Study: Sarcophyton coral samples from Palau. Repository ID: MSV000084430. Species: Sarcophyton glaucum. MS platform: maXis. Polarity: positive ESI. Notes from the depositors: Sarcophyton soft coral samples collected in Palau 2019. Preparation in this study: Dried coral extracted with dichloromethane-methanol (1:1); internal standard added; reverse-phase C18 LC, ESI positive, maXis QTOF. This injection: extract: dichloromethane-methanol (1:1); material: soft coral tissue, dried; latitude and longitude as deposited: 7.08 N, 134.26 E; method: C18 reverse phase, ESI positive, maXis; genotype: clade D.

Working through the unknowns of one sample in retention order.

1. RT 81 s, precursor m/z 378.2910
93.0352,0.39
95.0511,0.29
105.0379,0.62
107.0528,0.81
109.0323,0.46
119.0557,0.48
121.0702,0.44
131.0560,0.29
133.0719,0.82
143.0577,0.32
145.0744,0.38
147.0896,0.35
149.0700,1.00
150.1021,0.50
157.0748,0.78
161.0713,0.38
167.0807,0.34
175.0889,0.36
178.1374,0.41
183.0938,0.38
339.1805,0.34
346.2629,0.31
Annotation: By mass alone: 150.1021 C8H12N3+.

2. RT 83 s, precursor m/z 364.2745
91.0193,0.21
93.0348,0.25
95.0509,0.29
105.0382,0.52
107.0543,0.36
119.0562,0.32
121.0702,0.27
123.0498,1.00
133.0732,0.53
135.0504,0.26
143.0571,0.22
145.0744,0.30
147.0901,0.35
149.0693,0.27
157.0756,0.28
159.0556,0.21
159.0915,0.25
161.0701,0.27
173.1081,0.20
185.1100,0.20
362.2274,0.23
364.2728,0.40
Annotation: By mass alone: 157.0756 C10H9N2+.

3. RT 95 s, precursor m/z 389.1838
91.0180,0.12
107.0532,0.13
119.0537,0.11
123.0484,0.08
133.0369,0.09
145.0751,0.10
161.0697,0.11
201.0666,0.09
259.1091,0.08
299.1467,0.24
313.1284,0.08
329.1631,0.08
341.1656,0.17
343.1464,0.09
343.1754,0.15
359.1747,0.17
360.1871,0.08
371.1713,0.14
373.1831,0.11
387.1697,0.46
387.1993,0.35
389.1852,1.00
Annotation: Precursor loses C2H4O2 to 329.1631. Ion formula probably C22H26N2NaO3+. This ion alone may not settle the call.

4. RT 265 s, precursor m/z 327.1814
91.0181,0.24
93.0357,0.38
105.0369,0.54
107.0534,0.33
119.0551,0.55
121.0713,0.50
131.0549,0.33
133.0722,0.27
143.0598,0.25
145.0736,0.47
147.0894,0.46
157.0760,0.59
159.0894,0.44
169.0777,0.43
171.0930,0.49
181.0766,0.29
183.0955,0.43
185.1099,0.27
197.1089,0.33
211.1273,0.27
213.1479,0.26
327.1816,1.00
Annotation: By mass alone: 157.0760 C10H9N2+.

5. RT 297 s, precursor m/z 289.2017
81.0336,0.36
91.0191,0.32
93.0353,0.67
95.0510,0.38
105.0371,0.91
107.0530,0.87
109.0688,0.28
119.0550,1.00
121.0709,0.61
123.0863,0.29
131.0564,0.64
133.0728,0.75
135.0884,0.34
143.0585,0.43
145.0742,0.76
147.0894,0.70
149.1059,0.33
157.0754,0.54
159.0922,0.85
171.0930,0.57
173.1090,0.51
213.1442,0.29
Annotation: By mass alone: 81.0336 C5H5O+.

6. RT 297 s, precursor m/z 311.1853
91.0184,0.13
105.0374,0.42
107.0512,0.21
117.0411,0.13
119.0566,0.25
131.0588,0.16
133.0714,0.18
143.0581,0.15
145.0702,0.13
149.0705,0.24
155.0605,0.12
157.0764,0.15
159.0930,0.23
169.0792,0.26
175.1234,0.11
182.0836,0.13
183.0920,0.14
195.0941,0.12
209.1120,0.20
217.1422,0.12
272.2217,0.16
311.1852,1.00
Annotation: By mass alone: 157.0764 C10H9N2+.

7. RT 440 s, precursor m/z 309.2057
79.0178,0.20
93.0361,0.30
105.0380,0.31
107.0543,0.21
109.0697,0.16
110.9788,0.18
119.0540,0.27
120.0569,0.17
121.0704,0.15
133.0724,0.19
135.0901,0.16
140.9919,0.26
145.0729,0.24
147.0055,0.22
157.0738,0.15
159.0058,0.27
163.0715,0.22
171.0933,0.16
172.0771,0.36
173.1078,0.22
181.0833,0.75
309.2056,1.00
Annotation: By mass alone: 79.0178 C5H3O+.

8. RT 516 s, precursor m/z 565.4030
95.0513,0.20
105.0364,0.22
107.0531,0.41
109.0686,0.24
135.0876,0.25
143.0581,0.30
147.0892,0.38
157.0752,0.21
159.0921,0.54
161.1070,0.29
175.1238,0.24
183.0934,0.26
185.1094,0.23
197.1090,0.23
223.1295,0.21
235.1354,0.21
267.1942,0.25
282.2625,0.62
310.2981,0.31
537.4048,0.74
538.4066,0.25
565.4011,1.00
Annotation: By mass alone: 161.1070 C10H13N2+.

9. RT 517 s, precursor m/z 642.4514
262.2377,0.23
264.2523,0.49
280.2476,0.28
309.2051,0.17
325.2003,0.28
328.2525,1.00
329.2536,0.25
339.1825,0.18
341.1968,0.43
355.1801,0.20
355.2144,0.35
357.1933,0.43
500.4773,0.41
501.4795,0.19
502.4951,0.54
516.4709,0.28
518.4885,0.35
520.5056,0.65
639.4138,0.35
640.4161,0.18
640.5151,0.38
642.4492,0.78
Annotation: Unknown.
